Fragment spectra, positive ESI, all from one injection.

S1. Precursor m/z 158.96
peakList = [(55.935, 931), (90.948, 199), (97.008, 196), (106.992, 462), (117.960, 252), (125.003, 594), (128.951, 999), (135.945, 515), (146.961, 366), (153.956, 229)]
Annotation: Reads as inorganic or metal-containing ion. Confidence 0.80. Eluted at 210 s.

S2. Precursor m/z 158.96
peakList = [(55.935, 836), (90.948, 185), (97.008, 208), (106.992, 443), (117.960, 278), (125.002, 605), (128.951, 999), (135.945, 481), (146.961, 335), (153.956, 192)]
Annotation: Reads as inorganic or metal-containing ion. Confidence 0.80. Eluted at 223 s.

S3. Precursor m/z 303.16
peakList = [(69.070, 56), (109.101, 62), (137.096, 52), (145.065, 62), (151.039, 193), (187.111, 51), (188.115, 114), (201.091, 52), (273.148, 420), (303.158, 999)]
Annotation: By mass alone: 137.096 C9H13O+, 109.101 C8H13+, 69.070 C5H9+. Eluted at 207 s.

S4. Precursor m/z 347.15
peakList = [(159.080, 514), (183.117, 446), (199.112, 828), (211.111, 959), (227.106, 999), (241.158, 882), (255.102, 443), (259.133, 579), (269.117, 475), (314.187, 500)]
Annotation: Unknown. Eluted at 223 s.

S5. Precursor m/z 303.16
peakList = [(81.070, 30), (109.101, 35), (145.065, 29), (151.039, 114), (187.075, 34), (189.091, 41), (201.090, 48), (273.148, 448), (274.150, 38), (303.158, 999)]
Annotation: By mass alone: 109.101 C8H13+, 81.070 C6H9+. Eluted at 214 s.

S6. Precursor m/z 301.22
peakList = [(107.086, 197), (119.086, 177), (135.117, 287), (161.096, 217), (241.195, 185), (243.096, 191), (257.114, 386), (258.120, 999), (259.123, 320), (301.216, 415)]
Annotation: No annotation. Eluted at 220 s.

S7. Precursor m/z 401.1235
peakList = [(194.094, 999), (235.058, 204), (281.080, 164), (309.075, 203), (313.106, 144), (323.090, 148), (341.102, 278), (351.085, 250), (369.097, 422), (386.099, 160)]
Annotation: Unassigned. Eluted at 213 s.

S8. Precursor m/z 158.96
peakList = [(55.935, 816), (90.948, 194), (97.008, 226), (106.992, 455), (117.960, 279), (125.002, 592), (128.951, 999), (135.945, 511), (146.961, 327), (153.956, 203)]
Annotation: Reads as inorganic or metal-containing ion. Confidence 0.80. Eluted at 226 s.

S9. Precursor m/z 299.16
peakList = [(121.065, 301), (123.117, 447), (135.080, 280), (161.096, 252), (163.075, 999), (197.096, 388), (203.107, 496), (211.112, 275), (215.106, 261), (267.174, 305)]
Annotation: By mass alone: 135.080 C9H11O+, 123.117 C9H15+, 121.065 C8H9O+. Eluted at 234 s.

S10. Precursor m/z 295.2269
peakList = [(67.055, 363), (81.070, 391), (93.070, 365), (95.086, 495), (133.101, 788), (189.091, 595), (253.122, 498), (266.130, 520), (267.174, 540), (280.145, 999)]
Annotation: By mass alone: 133.101 C10H13+, 95.086 C7H11+, 93.070 C7H9+, 81.070 C6H9+, 67.055 C5H7+. Eluted at 217 s.

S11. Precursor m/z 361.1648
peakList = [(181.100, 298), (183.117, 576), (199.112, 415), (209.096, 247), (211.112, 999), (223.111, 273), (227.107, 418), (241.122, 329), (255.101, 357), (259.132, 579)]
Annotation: No annotation. Eluted at 237 s.

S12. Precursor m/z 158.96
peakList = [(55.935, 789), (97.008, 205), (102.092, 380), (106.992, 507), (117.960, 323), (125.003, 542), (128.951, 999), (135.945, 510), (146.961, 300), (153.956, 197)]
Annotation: Reads as inorganic or metal-containing ion. Confidence 0.80. Eluted at 236 s.

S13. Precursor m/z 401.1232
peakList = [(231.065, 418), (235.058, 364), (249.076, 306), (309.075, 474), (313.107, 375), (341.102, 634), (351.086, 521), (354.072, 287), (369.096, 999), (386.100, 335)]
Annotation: Unassigned. Eluted at 208 s.

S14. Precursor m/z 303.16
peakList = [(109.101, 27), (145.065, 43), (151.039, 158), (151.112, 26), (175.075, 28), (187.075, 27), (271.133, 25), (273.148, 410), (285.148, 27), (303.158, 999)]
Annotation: By mass alone: 151.112 C10H15O+, 109.101 C8H13+. Eluted at 210 s.

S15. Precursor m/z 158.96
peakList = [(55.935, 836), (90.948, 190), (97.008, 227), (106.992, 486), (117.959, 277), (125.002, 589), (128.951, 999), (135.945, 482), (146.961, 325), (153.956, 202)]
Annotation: Reads as inorganic or metal-containing ion. Confidence 0.80. Eluted at 213 s.

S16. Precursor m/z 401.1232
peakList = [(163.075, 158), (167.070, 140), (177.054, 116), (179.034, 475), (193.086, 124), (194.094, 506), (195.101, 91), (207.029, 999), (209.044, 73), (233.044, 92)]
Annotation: Unknown. Eluted at 227 s.

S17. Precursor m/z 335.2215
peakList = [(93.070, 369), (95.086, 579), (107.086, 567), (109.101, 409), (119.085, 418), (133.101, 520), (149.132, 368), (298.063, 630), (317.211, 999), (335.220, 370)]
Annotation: By mass alone: 149.132 C11H17+, 133.101 C10H13+, 119.085 C9H11+, 109.101 C8H13+, 107.086 C8H11+, 95.086 C7H11+, 93.070 C7H9+. Eluted at 233 s.

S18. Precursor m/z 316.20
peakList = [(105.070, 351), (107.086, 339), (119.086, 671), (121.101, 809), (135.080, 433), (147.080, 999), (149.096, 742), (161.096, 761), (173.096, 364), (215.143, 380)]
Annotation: By mass alone: 149.096 C10H13O+, 135.080 C9H11O+, 121.101 C9H13+, 119.086 C9H11+, 107.086 C8H11+, 105.070 C8H9+. Eluted at 208 s.

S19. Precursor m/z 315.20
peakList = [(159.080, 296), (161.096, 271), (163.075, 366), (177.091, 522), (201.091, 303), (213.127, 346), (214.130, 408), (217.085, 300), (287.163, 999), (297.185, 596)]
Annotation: No annotation. Eluted at 206 s.

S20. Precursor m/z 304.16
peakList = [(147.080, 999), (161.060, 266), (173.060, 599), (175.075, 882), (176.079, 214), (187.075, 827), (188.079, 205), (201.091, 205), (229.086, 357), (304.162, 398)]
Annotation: Probably not a sample metabolite as such: calcium adduct ion, CaC11H28N4OS+. Confidence 0.51. Eluted at 238 s.

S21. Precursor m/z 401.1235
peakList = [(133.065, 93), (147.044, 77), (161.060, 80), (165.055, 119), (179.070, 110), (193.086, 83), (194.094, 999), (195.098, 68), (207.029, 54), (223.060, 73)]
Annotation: Unknown. Eluted at 217 s.

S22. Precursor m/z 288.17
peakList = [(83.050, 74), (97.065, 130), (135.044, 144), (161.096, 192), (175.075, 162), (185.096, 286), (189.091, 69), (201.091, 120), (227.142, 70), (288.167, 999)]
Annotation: By mass alone: 97.065 C6H9O+, 83.050 C5H7O+. Eluted at 214 s.

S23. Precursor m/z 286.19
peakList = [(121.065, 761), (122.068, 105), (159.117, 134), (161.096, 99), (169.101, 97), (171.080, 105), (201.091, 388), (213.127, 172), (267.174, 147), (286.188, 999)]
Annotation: By mass alone: 169.101 C13H13+, 159.117 C12H15+, 121.065 C8H9O+. Eluted at 226 s.

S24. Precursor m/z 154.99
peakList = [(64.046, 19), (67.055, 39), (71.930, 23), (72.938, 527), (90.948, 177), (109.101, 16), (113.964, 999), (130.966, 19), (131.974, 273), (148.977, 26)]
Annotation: Reads as inorganic or metal-containing ion. Confidence 0.80. Eluted at 237 s.

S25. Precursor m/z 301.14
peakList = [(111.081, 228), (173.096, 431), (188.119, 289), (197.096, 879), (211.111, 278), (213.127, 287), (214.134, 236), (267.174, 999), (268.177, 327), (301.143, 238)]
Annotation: By mass alone: 111.081 C7H11O+. Eluted at 235 s.

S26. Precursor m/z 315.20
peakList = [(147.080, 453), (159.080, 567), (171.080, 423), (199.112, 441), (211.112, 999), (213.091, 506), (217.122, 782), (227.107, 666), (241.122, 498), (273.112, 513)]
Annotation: Unknown. Eluted at 234 s.

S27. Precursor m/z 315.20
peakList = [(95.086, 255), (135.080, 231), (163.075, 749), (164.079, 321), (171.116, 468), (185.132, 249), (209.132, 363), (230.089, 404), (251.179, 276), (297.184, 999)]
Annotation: By mass alone: 95.086 C7H11+. Eluted at 218 s.

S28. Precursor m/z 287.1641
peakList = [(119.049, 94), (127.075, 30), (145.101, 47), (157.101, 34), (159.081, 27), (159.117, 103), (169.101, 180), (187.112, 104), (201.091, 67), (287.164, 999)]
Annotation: By mass alone: 169.101 C13H13+, 159.117 C12H15+, 157.101 C12H13+, 145.101 C11H13+, 127.075 C7H11O2+. Eluted at 225 s.

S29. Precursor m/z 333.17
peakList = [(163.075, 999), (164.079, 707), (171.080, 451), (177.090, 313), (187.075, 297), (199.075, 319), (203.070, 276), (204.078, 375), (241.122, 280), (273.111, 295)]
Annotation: Not annotated. Eluted at 222 s.

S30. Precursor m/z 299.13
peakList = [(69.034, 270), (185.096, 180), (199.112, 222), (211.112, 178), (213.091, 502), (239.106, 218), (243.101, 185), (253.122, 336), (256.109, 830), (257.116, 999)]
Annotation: By mass alone: 69.034 C4H5O+. Eluted at 206 s.

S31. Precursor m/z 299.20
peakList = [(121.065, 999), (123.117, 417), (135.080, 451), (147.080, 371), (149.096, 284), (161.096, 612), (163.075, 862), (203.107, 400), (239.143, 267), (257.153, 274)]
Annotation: By mass alone: 149.096 C10H13O+, 135.080 C9H11O+, 123.117 C9H15+, 121.065 C8H9O+. Eluted at 231 s.

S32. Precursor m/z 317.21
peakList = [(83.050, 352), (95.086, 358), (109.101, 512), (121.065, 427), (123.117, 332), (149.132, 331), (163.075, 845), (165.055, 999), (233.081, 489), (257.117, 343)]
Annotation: By mass alone: 149.132 C11H17+, 123.117 C9H15+, 121.065 C8H9O+, 109.101 C8H13+, 95.086 C7H11+, 83.050 C5H7O+. Eluted at 230 s.

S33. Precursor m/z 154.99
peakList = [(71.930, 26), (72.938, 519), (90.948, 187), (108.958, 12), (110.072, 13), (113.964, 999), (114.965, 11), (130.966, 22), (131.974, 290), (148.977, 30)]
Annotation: Reads as inorganic or metal-containing ion. Confidence 0.80. Eluted at 211 s.

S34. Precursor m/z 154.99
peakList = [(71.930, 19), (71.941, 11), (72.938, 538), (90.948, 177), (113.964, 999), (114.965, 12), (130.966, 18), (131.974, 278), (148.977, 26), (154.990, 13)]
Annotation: Reads as inorganic or metal-containing ion. Confidence 0.80. Eluted at 227 s.

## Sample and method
Species: Euphorbiaceae
Acquired on: Q-Exactive Plus
Preparation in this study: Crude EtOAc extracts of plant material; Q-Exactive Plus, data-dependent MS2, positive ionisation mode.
Extract: ethyl acetate
Method: Q-Exactive Plus, ddMS2, positive mode
Material: plant crude extract
Setting: New Caledonia
Study: New Caledonian Euphorbiaceae part1
MassIVE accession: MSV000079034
